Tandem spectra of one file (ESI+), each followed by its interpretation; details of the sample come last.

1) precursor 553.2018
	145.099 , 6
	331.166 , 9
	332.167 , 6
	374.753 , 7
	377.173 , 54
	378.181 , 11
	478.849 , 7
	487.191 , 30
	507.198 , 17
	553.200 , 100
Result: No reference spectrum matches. Tentative formulas, best first: C25H33N2O12+ 0.41. Neutral losses: CH2O2 to 507.198. RT 3.8 min.

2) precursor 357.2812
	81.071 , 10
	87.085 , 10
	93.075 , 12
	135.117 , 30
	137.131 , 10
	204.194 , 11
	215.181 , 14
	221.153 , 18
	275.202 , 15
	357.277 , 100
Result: Ion formula C24H37O2+; adduct and structure open. This scan alone may not settle the call. RT 3.9 min.

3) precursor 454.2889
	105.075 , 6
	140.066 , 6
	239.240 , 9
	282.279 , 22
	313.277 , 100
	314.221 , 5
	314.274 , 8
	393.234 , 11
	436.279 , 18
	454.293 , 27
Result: Ion formula C21H45NO7P+; adduct and structure open. This scan alone may not settle the call. Much of the strong signal is not assigned to this ion. RT 4.3 min.

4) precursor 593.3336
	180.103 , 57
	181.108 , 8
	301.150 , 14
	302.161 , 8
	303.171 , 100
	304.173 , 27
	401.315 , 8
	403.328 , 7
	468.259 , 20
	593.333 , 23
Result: C33H45N4O6+; most likely C33H44N4O6 as [M+H]+. No structure assigned. Class: Tetrapyrroles and derivatives. Confidence 0.84. RT 3.8 min.
Structure candidates for C33H44N4O6 [M+H]+, most likely first: Urobilinogen, CCC1=C(C)C(Cc2[nH]c(Cc3[nH]c(CC4NC(=O)C(C)=C4CC)c(C)c3CCC(=O)O)c(CCC(=O)O)c2C)NC1=O 46%; CCC1=C(C)C(Cc2[nH]c(Cc3[nH]c(CC4NC(=O)C(CC)=C4C)c(C)c3CCC(=O)O)c(CCC(=O)O)c2C)NC1=O 6%; CC=C1C(=O)NC(Cc2[nH]c(Cc3[nH]c(C=C4NC(=O)C(C)C4CC)c(C)c3CCC(=O)O)c(CCC(=O)O)c2C)C1C 3%; none of these 45%

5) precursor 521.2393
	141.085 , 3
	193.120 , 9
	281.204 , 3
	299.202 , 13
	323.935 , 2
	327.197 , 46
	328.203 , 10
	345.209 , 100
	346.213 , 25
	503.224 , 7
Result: C27H37O10+; most likely C27H36O10 as [M+H]+. No structure assigned. RT 4.0 min.

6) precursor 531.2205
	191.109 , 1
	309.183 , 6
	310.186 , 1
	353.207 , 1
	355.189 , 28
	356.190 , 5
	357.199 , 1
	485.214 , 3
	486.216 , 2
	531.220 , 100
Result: C26H36NaO10+; most likely C26H36O10 as [M+Na]+. No structure assigned. Confidence 0.88. RT 3.8 min.
Annotated peaks: 485.214: C25H34NaO8+ (loss of CH2O2); 531.220: C26H36NaO10+ (precursor)

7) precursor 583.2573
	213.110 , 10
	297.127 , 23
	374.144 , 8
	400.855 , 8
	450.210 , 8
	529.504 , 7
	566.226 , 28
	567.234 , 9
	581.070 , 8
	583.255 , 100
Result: Tentative composition C33H35N4O6+. This scan alone may not settle the call. Confidence 0.75. RT 3.9 min.
Annotated peaks: 297.127: C22H17O+; 566.226: C33H32N3O6+ (loss of NH3); 583.255: C33H35N4O6+ (precursor)
Structure candidates for C33H34N4O6 [M+H]+, most likely first: C=Cc1c(C=C2NC(=O)C(CCC(=O)O)=C2C)[nH]c(C=c2[nH]c(=CC3=NC(=O)C(CCC(=O)O)=C3C)c(C)c2C=C)c1C 10%; C=CC1=C(C)C(=O)NC1=Cc1[nH]c(C=c2[nH]c(=CC3=NC(=O)C(C)=C3C=C)c(C)c2CCC(=O)O)c(CCC(=O)O)c1C 4%; none of these 86%

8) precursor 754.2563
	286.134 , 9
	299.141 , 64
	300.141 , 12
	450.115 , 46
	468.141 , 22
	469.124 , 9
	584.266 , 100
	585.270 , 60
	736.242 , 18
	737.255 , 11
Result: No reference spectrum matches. Tentative formulas, best first: C34H44NO18+ 0.59. Assuming C34H44NO18+: assigned ions: 736.242 C34H42NO17+, 585.270 C32H41O10+, 300.141 C14H22NO6+, 299.141 C22H19O+. Neutral losses: H2O to 736.242. RT 3.9 min.

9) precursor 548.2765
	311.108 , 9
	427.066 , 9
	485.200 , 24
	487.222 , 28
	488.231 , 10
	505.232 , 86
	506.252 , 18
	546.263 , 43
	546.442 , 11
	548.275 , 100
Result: Tentatively the lipid LPE 22:6 (C27H44NO7P, [M+Na]+). This scan alone may not settle the call. Confidence 0.58. RT 4.2 min.
Annotated peaks: 487.222: C25H37NaO6P+ (loss of C2H7NO); 505.232: C25H39NaO7P+ (loss of C2H5N); 548.275: C27H44NNaO7P+ (precursor)

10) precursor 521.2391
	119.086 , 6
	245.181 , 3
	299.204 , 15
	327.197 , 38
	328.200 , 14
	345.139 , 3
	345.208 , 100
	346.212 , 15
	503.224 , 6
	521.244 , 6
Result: C27H37O10+; most likely C27H36O10 as [M+H]+. No structure assigned. Confidence 0.84. RT 4.0 min.
Annotated peaks: 119.086: C9H11+; 345.208: C21H29O4+ (loss of C6H8O6); 503.224: C27H35O9+ (loss of H2O)
Structure candidates for C27H36O10 [M+H]+, most likely first: CCCCCc1cc(O)c2c(c1)OC(C)(C)C1CCC(C(=O)OC3OC(C(=O)O)C(O)C(O)C3O)=CC21 24%; CCCCCc1cc(OC2OC(C(=O)O)C(O)C(O)C2O)c2c(c1)OC(C)(C)C1CCC(C(=O)O)=CC21 4%; none of these 72%

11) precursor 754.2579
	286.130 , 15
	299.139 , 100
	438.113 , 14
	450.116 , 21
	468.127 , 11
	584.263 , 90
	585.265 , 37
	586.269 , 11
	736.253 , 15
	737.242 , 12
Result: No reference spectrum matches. Tentative formulas, best first: C34H44NO18+ 0.29. RT 3.9 min.

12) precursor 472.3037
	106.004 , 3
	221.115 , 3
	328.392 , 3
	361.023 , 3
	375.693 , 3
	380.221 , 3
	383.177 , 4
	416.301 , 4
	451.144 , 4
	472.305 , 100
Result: Ion formula C26H43NNaO5+; adduct and structure open. This ion alone may not settle the call. RT 3.7 min.

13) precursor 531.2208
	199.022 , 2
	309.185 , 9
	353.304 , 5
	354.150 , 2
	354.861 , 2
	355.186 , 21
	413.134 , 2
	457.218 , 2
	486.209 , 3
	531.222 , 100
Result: Tentative composition C26H36NaO10+. This scan alone may not settle the call. Confidence 0.87. RT 3.8 min.
Annotated peaks: 309.185: C21H25O2+; 355.186: C20H28NaO4+ (loss of C6H8O6); 457.218: C24H34NaO7+ (loss of C2H2O3); 531.222: C26H36NaO10+ (precursor)

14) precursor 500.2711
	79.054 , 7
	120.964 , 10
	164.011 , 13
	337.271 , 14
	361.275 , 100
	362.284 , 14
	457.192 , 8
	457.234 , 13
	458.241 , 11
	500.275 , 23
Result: Tentatively the lipid LPE 18:2 (C23H44NO7P, [M+Na]+). This scan alone may not settle the call. Confidence 0.52. RT 4.2 min.
Annotated peaks: 79.054: C6H7+; 362.284: C19H41NO3P+ (loss of C4H3NaO4); 457.234: C21H39NaO7P+ (loss of C2H5N); 500.275: C23H44NNaO7P+ (precursor)

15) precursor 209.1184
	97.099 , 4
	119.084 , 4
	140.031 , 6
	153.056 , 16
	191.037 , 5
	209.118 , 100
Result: Ion formula C12H17O3+; adduct and structure open. This scan alone may not settle the call. RT 3.8 min.

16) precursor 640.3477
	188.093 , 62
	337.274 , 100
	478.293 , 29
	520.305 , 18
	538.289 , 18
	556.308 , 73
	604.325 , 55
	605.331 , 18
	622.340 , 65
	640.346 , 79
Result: Tentatively CCCCCC=CCC=CCCCCCCCC(=O)OCC(O)COP(=O)(O)OCCNCC1(O)OCC(O)C(O)C1O or a related isomer (C29H54NO12P, [M+H]+). Class: Glycerophospholipids. Confidence 0.51. RT 4.1 min.
Annotated peaks: 188.093: C8H14NO4+; 337.274: C21H37O3+; 478.293: C23H45NO7P+ (loss of C6H10O5); 538.289: C28H45NO7P+ (loss of CH10O5); 604.325: C29H51NO10P+ (loss of 2 H2O); 640.346: C29H55NO12P+ (precursor)
Structure candidates for C29H54NO12P [M+H]+, most likely first: CCCCCC=CCC=CCCCCCCCC(=O)OCC(O)COP(=O)(O)OCCNCC1(O)OCC(O)C(O)C1O 44%; CCCCCC=CCC=CCCCCCCCC(=O)OC(CO)COP(=O)(O)OCCNCC1(O)OCC(O)C(O)C1O 27%; Hexosyl LPE 18:2, CCCCCC=CCC=CCCCCCCCC(=O)OC(CO)COP(=O)(O)OCCNC1OC(CO)C(O)C(O)C1O 6%; none of these 23%

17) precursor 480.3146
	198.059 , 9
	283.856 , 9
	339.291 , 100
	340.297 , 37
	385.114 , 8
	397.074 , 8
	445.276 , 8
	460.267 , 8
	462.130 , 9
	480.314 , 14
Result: Tentative composition C27H46NO4S+. The call may need more than this one scan. Confidence 0.56. RT 4.3 min.
Annotated peaks: 198.059: C9H12NO2S+; 445.276: C27H41O3S+ (loss of H2O + NH3); 480.314: C27H46NO4S+ (precursor)
Structure candidates for C27H45NO4S [M+H]+, most likely first: CSCCNC(=O)CCC(C)C1CCC2C3C(=O)CC4CC(O)CCC4(C)C3CC(O)C12C 39%; none of these 61%

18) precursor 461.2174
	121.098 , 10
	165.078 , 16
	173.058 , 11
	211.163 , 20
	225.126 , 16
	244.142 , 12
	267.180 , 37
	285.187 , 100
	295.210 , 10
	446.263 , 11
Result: Tentative composition C25H33O8+. RT 3.6 min.

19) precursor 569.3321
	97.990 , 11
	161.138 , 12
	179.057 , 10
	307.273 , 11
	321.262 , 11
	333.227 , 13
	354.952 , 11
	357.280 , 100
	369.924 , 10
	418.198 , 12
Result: C30H49O10+; most likely C30H48O10 as [M+H]+. No structure assigned. Confidence 0.73. RT 3.6 min.
Annotated peaks: 321.262: C17H37O5+; 333.227: C17H33O6+; 357.280: C24H37O2+
Structure candidates for C30H48O10 [M+H]+, most likely first: hyodeoxycholate 6-O-(beta-glucuronate), CC(CCC(=O)O)C1CCC2C3CC(OC4OC(C(=O)O)C(O)C(O)C4O)C4CC(O)CCC4(C)C3CCC12C 15%; none of these 85%

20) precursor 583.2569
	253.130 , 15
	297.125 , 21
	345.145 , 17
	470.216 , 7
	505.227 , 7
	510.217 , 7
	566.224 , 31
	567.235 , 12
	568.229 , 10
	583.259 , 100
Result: Tentative composition C33H35N4O6+. This scan alone may not settle the call. Confidence 0.77. RT 4.0 min.
Annotated peaks: 505.227: C29H33N2O6+ (loss of C4H2N2); 566.224: C33H32N3O6+ (loss of NH3); 583.259: C33H35N4O6+ (precursor)
Structure candidates for C33H34N4O6 [M+H]+, most likely first: C=Cc1c(C=C2NC(=O)C(CCC(=O)O)=C2C)[nH]c(C=c2[nH]c(=CC3=NC(=O)C(CCC(=O)O)=C3C)c(C)c2C=C)c1C 12%; C=CC1=C(C)C(=O)NC1=Cc1[nH]c(C=c2[nH]c(=CC3=NC(=O)C(C)=C3C=C)c(C)c2CCC(=O)O)c(CCC(=O)O)c1C 5%; none of these 83%

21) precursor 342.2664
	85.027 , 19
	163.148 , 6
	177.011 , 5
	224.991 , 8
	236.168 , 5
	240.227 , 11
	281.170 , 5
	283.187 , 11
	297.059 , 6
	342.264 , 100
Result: Tentative composition C19H36NO4+. This scan alone may not settle the call. RT 3.7 min.

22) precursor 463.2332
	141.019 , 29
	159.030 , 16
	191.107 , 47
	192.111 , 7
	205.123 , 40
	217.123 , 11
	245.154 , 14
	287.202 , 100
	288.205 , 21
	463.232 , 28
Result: Ion formula C25H35O8+; adduct and structure open. Confidence 0.98. RT 3.8 min.
Annotated peaks: 141.019: C6H5O4+; 159.030: C6H7O5+; 191.107: C12H15O2+; 205.123: C13H17O2+; 217.123: C14H17O2+; 245.154: C16H21O2+; 463.232: C25H35O8+ (precursor)

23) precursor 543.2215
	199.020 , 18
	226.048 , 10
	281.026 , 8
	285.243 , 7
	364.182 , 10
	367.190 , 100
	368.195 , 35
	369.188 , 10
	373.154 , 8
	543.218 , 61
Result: Tentative composition C27H36NaO10+. This scan alone may not settle the call. Confidence 0.76. RT 4.0 min.
Annotated peaks: 199.020: C6H8NaO6+; 543.218: C27H36NaO10+ (precursor)
Structure candidates for C27H36O10 [M+Na]+, most likely first: CCCCCc1cc(O)c2c(c1)OC(C)(C)C1CCC(C(=O)OC3OC(C(=O)O)C(O)C(O)C3O)=CC21 10%; CCCCCc1cc(OC2OC(C(=O)O)C(O)C(O)C2O)c2c(c1)OC(C)(C)C1CCC(C(=O)O)=CC21 4%; none of these 86%

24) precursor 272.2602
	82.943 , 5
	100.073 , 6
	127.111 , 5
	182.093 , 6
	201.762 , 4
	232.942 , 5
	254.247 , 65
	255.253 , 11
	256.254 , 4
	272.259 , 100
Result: Ion formula C16H34NO2+; adduct and structure open. This scan alone may not settle the call. Confidence 0.96. RT 3.7 min.
Annotated peaks: 127.111: C8H15O+ (loss of C8H19NO); 254.247: C16H32NO+ (loss of H2O); 272.259: C16H34NO2+ (precursor)

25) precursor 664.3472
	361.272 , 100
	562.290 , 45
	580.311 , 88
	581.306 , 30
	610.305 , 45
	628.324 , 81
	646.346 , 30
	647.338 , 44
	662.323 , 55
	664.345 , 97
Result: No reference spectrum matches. Formula: undetermined. Neutral losses: 2 H2O to 628.324. RT 4.1 min.

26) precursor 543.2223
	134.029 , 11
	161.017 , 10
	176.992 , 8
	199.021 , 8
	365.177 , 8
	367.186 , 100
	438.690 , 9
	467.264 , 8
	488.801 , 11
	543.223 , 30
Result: Tentative composition C27H36NaO10+. This scan alone may not settle the call. Confidence 0.77. RT 4.0 min.
Annotated peaks: 367.186: C21H28NaO4+ (loss of C6H8O6); 543.223: C27H36NaO10+ (precursor)
Structure candidates for C27H36O10 [M+Na]+, most likely first: CCCCCc1cc(O)c2c(c1)OC(C)(C)C1CCC(C(=O)OC3OC(C(=O)O)C(O)C(O)C3O)=CC21 10%; CCCCCc1cc(OC2OC(C(=O)O)C(O)C(O)C2O)c2c(c1)OC(C)(C)C1CCC(C(=O)O)=CC21 4%; none of these 86%

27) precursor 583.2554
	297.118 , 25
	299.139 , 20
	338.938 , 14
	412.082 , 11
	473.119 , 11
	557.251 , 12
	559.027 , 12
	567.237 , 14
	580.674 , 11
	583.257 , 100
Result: Tentative composition C33H35N4O6+. Confidence 0.53. RT 3.9 min.
Annotated peaks: 297.118: C12H17N4O5+; 412.082: C24H14NO6+ (loss of C9H21N3); 583.257: C33H35N4O6+ (precursor)

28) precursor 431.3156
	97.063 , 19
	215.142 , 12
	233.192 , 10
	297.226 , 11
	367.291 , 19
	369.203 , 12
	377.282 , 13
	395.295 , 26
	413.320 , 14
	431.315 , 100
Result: Tentative composition C27H43O4+. RT 4.4 min.

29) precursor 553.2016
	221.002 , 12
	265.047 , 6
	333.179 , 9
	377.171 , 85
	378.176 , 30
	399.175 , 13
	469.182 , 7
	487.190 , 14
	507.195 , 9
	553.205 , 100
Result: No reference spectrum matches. Tentative formulas, best first: C25H33N2O12+ 0.38. Neutral losses: CH2O2 to 507.195, C6H8O6 to 377.171. RT 3.8 min.

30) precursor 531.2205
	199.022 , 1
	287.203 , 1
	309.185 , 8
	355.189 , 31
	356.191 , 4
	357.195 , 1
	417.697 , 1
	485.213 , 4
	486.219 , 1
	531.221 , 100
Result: C26H36NaO10+; most likely C26H36O10 as [M+Na]+. No structure assigned. Confidence 0.89. RT 3.8 min.
Annotated peaks: 309.185: C21H25O2+; 485.213: C25H34NaO8+ (loss of CH2O2); 531.221: C26H36NaO10+ (precursor)

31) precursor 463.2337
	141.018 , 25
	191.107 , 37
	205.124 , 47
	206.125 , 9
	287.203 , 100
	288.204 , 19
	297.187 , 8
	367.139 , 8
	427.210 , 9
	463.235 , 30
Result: Ion formula C25H35O8+; adduct and structure open. RT 3.8 min.

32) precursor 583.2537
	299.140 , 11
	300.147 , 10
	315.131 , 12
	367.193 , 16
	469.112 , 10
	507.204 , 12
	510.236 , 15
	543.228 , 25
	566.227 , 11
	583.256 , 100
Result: Tentative composition C33H35N4O6+. This scan alone may not settle the call. Confidence 0.74. RT 4.0 min.
Annotated peaks: 300.147: C20H18N3+; 469.112: C25H17N4O6+ (loss of C8H18); 507.204: C30H27N4O4+ (loss of C3H8O2); 510.236: C31H32N3O4+ (loss of C2H3NO2); 566.227: C33H32N3O6+ (loss of NH3); 583.256: C33H35N4O6+ (precursor)
Structure candidates for C33H34N4O6 [M+H]+, most likely first: C=Cc1c(C=C2NC(=O)C(CCC(=O)O)=C2C)[nH]c(C=c2[nH]c(=CC3=NC(=O)C(CCC(=O)O)=C3C)c(C)c2C=C)c1C 10%; C=CC1=C(C)C(=O)NC1=Cc1[nH]c(C=c2[nH]c(=CC3=NC(=O)C(C)=C3C=C)c(C)c2CCC(=O)O)c(CCC(=O)O)c1C 4%; none of these 86%

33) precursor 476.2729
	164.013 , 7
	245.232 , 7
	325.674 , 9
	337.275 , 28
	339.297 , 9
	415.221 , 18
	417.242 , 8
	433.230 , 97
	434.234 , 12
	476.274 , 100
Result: Tentatively the lipid LPE 16:0 (C21H44NO7P, [M+Na]+). Confidence 0.51. RT 4.3 min.
Annotated peaks: 415.221: C19H37NaO6P+ (loss of C2H7NO); 417.242: C21H38O6P+ (loss of H6NNaO); 433.230: C19H39NaO7P+ (loss of C2H5N); 476.274: C21H44NNaO7P+ (precursor)

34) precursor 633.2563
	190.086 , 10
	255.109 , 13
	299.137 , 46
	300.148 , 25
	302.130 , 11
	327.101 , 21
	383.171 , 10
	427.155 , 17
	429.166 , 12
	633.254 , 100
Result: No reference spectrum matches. Formula: undetermined. RT 3.7 min.

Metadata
Organism: Homo sapiens
Acquired on: maXis
Study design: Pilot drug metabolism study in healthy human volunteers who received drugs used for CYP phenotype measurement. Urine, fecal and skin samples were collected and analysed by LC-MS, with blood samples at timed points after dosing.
Data set: DrugMetabolism
MassIVE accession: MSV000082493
